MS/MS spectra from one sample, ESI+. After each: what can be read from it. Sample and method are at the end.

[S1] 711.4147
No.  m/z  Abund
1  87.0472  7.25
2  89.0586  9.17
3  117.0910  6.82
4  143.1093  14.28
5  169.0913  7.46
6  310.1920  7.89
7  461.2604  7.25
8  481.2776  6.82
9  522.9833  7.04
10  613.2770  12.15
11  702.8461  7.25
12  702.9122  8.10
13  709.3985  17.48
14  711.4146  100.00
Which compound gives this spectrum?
Ion formula probably C32H64NaO15+. This ion alone may not settle the call. Observed at 4.5 min.

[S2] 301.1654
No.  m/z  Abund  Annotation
1  79.0579  14.32
2  93.0713  20.96
3  94.0715  7.16
4  95.0478  7.69
5  96.0857  7.43
6  119.0864  8.49
7  121.0193  6.90
8  121.1015  100.00  C9H13+
9  122.1110  9.81
10  199.1360  7.96
11  241.1445  7.69  C13H21O4+ (C2H4O2 lost)
12  258.8694  7.69
13  274.9990  7.16
14  301.1617  13.00  C15H25O6+ (precursor)
What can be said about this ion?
Ion C15H25O6+, likely [M+H]+ of C15H24O6; structure open. This scan alone may not settle the call. Observed at 4.6 min.

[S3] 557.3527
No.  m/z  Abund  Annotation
1  87.0450  5.14
2  89.0595  24.41  C4H9O2+
3  102.0686  7.36
4  133.0873  28.98
5  143.1072  100.00  C8H15O2+
6  177.1140  35.86
7  187.1300  6.43
8  213.1464  5.73
9  221.1408  10.75
10  231.1582  5.61  C12H23O4+
11  275.1816  9.81
12  369.2490  4.67  C17H37O8+
13  377.8604  4.91
14  557.3522  5.26  C26H53O12+ (precursor)
Annotation?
The ion is C26H53O12+. This scan alone may not settle the call. Observed at 4.4 min.

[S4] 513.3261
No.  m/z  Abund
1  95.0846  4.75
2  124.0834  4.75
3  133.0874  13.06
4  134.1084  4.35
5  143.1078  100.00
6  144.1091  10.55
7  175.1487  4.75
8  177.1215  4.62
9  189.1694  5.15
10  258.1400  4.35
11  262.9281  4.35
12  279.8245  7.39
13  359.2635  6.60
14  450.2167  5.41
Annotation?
Ion formula probably C24H49O11+. This scan alone may not settle the call. Observed at 4.3 min.

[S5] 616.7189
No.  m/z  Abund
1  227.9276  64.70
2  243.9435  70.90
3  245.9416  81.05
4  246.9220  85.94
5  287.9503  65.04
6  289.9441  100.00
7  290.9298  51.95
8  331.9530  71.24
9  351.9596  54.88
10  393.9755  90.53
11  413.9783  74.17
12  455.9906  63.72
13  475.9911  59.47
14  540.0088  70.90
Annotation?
Likely inorganic or metal-containing ion. Observed at 4.6 min.

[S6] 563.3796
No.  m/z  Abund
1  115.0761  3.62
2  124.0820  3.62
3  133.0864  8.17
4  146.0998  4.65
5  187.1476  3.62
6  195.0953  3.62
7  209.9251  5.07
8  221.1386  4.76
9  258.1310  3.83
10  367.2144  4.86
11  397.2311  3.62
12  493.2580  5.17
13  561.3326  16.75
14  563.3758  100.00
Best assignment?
Ion formula probably C27H56NaO10+. This ion alone may not settle the call. Observed at 4.7 min.

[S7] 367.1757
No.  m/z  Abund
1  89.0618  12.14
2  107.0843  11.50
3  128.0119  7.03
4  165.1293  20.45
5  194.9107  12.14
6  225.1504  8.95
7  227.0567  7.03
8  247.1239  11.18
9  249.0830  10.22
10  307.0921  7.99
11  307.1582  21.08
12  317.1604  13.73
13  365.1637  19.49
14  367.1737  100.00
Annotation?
Ion formula probably C19H27O7+. This scan alone may not settle the call. Observed at 4.5 min.

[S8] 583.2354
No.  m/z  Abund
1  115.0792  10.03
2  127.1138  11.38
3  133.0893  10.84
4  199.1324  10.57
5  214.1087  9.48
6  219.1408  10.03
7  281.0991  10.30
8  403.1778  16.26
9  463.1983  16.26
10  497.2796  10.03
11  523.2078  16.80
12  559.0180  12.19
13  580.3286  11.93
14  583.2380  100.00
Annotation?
Ion formula probably C26H40NaO13+. This scan alone may not settle the call. Observed at 4.6 min.

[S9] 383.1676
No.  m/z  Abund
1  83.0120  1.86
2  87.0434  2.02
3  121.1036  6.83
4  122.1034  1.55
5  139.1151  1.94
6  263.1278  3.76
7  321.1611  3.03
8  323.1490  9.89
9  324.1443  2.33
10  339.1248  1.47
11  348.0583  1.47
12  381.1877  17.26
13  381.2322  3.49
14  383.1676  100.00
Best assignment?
Ion formula probably C17H28NaO8+. This scan alone may not settle the call. Observed at 4.6 min.

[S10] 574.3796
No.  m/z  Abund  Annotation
1  89.0603  37.67  C4H9O2+
2  102.0700  18.21
3  117.0919  8.12
4  124.0814  11.21
5  133.0862  28.30
6  143.0784  7.42
7  143.1068  100.00  C8H15O2+
8  146.0927  13.72
9  177.1133  12.74
10  237.1390  7.56
11  557.3472  17.50
12  558.3646  7.42
13  571.2444  8.69
14  574.3754  46.92  C26H56NO12+ (precursor)
Which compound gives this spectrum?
Ion formula probably C26H56NO12+. Observed at 4.4 min.

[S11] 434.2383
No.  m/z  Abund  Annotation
1  85.0654  21.85  C5H9O+
2  95.0502  14.23
3  119.0862  17.88  C9H11+
4  131.0889  11.26
5  133.1030  9.60
6  159.1191  47.02
7  164.1186  10.60  C11H16O+•
8  177.1258  46.02
9  235.1792  10.60
10  237.1563  21.52
11  256.9843  10.60
12  297.1700  100.00  C16H25O5+
13  333.0746  9.94
14  358.0094  10.93
What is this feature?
Ion formula probably C20H36NO9+. Observed at 4.6 min.

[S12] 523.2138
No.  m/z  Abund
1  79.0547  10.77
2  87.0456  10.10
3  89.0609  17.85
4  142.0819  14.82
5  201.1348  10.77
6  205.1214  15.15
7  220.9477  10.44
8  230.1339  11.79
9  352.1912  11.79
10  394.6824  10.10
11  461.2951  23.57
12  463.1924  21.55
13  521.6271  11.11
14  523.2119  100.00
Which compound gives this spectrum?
Ion formula probably C24H36NaO11+. This scan alone may not settle the call. Observed at 4.5 min.

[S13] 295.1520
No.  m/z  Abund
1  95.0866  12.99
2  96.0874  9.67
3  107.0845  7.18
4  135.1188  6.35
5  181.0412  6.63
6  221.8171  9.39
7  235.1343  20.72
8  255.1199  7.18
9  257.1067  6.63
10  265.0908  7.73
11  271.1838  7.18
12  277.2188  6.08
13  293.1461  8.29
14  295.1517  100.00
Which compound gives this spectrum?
Ion formula probably C14H24NaO5+. This scan alone may not settle the call. Observed at 4.4 min.

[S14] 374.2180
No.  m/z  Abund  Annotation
1  81.0716  13.31
2  107.0830  5.76
3  121.1029  7.10
4  122.1045  5.76
5  160.0473  8.20
6  177.1340  21.51
7  215.0629  9.53
8  237.1509  100.00  C17H19N+•
9  238.1505  23.73
10  286.1444  7.76  C17H20NO3+ (CH12O4 lost)
11  297.1310  10.86  C15H21O6+ (C3H11NO lost)
12  297.1718  9.53
13  330.9258  6.43
14  372.2437  18.63
What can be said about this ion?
The ion is C18H32NO7+. This scan alone may not settle the call. Observed at 4.6 min.

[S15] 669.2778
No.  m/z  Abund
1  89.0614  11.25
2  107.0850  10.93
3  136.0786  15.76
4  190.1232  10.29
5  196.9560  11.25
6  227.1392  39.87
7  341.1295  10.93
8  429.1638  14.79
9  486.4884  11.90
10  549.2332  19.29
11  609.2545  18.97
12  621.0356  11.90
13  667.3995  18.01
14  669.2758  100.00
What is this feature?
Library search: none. Formula: undetermined. Neutral losses: C2H4O2 to 609.2545. Fragments with one fitting formula: 107.0850 C8H11+. Observed at 4.8 min.

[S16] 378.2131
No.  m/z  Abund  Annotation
1  93.0704  10.95  C7H9+
2  95.0898  11.19
3  107.0868  14.36
4  121.1017  100.00  C9H13+
5  139.1120  10.22  C9H15O+
6  161.1320  23.84  C12H17+
7  177.1311  11.44
8  179.1429  35.28  C12H19O+
9  181.1202  18.98
10  237.1511  41.85
11  238.1546  11.44
12  239.1709  29.44
13  299.1829  30.42  C16H27O5+ (CH5NO3 lost)
14  301.1636  56.45  C15H25O6+ (C2H7NO2 lost)
What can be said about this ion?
The ion is C17H32NO8+. This scan alone may not settle the call. Observed at 4.7 min.

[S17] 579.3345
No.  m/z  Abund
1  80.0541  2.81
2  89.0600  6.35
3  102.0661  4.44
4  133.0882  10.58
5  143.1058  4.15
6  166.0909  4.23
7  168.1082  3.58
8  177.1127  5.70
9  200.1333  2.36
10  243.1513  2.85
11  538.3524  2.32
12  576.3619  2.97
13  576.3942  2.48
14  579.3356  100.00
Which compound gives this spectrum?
Ion formula probably C26H52NaO12+. This ion alone may not settle the call. Observed at 4.4 min.

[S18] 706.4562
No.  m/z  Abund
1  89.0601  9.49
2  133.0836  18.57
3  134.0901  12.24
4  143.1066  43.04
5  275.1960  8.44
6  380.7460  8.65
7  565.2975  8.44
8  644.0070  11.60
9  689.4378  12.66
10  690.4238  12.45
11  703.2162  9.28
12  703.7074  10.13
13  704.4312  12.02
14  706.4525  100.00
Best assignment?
Ion formula probably C32H68NO15+. This scan alone may not settle the call. Observed at 4.5 min.

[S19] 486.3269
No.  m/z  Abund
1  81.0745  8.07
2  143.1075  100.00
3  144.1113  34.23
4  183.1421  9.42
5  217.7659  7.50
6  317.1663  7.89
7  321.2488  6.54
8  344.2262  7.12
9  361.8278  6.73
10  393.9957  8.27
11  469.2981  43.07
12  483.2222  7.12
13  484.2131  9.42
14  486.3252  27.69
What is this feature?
The ion is C22H48NO10+. This scan alone may not settle the call. Observed at 4.3 min.

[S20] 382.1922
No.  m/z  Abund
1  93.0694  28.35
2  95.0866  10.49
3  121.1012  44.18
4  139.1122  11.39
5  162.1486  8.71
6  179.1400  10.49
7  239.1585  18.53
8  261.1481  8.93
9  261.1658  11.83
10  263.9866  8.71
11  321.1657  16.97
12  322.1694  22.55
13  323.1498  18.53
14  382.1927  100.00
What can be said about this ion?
Ion formula probably C18H30NaO7+. The selected precursor is its M+1 isotope peak. Observed at 4.7 min.

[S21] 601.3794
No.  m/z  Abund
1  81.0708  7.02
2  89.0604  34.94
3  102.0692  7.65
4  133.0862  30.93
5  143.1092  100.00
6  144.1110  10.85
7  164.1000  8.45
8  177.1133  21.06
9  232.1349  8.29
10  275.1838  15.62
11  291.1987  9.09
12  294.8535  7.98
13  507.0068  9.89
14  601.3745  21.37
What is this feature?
Ion formula probably C28H57O13+. Observed at 4.4 min.

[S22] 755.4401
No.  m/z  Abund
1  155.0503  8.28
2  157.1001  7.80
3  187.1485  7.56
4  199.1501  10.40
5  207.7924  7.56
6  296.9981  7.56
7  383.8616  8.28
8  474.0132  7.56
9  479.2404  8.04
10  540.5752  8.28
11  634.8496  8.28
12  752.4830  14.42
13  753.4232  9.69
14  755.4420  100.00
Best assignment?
Ion formula probably C34H68NaO16+. This ion alone may not settle the call. Observed at 4.5 min.

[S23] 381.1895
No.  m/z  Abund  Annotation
1  81.0726  2.97
2  93.0723  2.92
3  119.0863  3.17  C9H11+
4  121.1007  6.09  C9H13+
5  161.1353  2.29
6  179.1402  5.17  C10H20NaO+
7  239.1749  2.10
8  261.1550  1.95
9  321.1702  17.35  C18H25O5+ (H5NaO2 lost)
10  322.1698  3.22
11  323.1510  3.80
12  338.3434  1.95
13  379.1828  3.27
14  381.1903  100.00  C18H30NaO7+ (precursor)
What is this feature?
Ion C18H30NaO7+, likely [M+Na]+ of C18H30O7; structure open. This scan alone may not settle the call. Observed at 4.7 min.

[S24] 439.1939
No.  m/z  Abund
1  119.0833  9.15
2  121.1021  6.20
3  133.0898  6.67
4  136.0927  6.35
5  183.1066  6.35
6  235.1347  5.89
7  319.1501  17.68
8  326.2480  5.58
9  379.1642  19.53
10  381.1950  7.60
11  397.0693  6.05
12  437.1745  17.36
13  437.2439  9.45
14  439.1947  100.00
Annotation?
Ion formula probably C20H32NaO9+. This scan alone may not settle the call. Observed at 4.3 min.

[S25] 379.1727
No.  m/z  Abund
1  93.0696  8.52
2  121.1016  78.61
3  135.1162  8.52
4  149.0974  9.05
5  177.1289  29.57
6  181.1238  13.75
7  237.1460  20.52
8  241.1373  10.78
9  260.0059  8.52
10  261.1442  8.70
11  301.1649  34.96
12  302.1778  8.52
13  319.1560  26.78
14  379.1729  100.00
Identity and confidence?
Ion formula probably C20H27O7+. This scan alone may not settle the call. Observed at 4.6 min.

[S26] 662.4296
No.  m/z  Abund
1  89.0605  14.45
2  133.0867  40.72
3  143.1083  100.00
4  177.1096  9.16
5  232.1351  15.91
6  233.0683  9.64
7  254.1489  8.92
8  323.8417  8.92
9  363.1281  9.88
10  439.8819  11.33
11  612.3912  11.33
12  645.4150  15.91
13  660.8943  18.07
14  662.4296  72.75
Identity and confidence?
Ion formula probably C30H64NO14+. Observed at 4.5 min.

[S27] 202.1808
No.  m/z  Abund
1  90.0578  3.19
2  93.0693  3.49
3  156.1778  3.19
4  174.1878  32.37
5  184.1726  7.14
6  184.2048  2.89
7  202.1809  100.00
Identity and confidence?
The ion is C11H24NO2+. This scan alone may not settle the call. Observed at 4.4 min.

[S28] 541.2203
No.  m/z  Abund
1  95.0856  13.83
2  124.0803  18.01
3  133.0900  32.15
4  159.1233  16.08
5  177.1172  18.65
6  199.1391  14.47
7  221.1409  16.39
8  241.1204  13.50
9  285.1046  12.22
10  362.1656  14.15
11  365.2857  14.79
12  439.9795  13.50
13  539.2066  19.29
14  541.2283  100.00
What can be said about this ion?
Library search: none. Formula: undetermined. Fragments with one fitting formula: 159.1233 C6H15N4O+, 95.0856 C7H11+. Observed at 4.6 min.

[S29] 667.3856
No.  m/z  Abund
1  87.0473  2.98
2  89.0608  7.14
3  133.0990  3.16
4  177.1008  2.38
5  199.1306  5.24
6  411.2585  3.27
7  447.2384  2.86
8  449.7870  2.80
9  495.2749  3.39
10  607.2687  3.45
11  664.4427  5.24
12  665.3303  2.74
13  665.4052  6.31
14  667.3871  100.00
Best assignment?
The ion is C30H60NaO14+. This ion alone may not settle the call. Observed at 4.4 min.

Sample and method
Species: Homo sapiens
Instrument: maXis impact HD
Sample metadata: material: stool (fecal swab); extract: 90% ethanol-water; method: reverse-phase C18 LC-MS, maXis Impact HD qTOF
Study: American Gut Phase 1 - Metabolomics
Tags: human, stool, fecal, metabolome
